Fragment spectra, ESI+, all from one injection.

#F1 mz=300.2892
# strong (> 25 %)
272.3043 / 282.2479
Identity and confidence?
Ion formula C18H38NO2+; adduct and structure open. Much of the strong signal is not assigned to this ion. Observed at 8.4 min.

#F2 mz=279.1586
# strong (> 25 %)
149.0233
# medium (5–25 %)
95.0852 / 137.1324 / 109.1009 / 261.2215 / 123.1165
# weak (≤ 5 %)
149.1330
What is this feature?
C16H23O4+; most likely C16H22O4 as [M+H]+. No structure assigned. Class: Benzene and substituted derivatives. Estimated probability 0.96. Observed at 8.5 min.
Candidates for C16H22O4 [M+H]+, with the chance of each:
- Dibutyl phthalate, CCCCOC(=O)c1ccccc1C(=O)OCCCC 30%
- Diisobutyl phthalate, CC(C)COC(=O)c1ccccc1C(=O)OCC(C)C 7%
- MEHP, CCCCC(CC)COC(=O)c1ccccc1C(=O)O 5%
- something else 58%
Peak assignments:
- 95.0852 = C7H11+
- 109.1009 = C8H13+
- 123.1165 = C9H15+
- 137.1324 = C10H17+
- 149.0233 = C8H5O3+

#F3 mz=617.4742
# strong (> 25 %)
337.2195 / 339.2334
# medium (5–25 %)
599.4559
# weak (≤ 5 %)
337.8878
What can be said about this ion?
Ion formula probably C36H66NaO6+. A better scan would help confirm this. Observed at 8.5 min.

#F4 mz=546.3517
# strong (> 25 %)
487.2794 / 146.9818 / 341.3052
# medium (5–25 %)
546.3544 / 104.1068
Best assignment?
Tentatively the lipid LPC 18:0 (C26H54NO7P, [M+Na]+). Estimated probability 0.52. Observed at 8.7 min.
Peak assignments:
- 104.1068 = C5H14NO+
- 146.9818 = C2H5NaO4P+
- 341.3052 = C21H41O3+
- 487.2794 = C23H45NaO7P+ (loss of C3H9N)
- 546.3544 = C26H54NNaO7P+ precursor

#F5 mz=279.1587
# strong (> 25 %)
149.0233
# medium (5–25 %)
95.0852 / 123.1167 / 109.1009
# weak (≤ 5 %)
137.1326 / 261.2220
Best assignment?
C16H23O4+; most likely C16H22O4 as [M+H]+. No structure assigned. Class: Benzene and substituted derivatives. Estimated probability 0.96. Observed at 8.7 min.
Candidates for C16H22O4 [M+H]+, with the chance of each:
- Dibutyl phthalate, CCCCOC(=O)c1ccccc1C(=O)OCCCC 30%
- Diisobutyl phthalate, CC(C)COC(=O)c1ccccc1C(=O)OCC(C)C 7%
- MEHP, CCCCC(CC)COC(=O)c1ccccc1C(=O)O 5%
- something else 58%
Peak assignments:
- 95.0852 = C7H11+
- 109.1009 = C8H13+
- 123.1167 = C9H15+
- 137.1326 = C10H17+
- 149.0233 = C8H5O3+

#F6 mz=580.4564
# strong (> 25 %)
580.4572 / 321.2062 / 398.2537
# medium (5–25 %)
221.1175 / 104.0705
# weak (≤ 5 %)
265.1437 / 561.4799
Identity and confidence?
Candidate ion formulas, none certain: C34H62NO6+, score 0.85. Assuming C34H62NO6+: main product ions: 398.2537 C21H36NO6+, 321.2062 C19H29O4+, 265.1437 C15H21O4+, 221.1175 C13H17O3+. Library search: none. Observed at 8.4 min.

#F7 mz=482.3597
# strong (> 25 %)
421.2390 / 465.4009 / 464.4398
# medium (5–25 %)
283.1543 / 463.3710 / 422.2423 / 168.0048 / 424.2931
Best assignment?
Ion formula C24H53NO6P+; adduct and structure open. A better scan would help confirm this. Much of the strong signal is not assigned to this ion. Observed at 8.3 min.

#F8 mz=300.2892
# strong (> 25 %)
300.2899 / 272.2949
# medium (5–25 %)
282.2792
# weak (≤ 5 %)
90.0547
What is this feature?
C18H38NO2+; most likely C18H37NO2 as [M+H]+. No structure assigned. Estimated probability 0.77. Observed at 8.4 min.
Peak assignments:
- 90.0547 = C3H8NO2+
- 272.2949 = C17H38NO+ (loss of CO)
- 282.2792 = C18H36NO+ (loss of H2O)
- 300.2899 = C18H38NO2+ precursor

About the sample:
Source: Homo sapiens
Study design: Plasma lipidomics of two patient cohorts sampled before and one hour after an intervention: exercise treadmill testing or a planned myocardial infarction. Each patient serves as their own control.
Material: plasma
Method: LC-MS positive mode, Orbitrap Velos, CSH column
Extract: modified Folch chloroform/methanol
Data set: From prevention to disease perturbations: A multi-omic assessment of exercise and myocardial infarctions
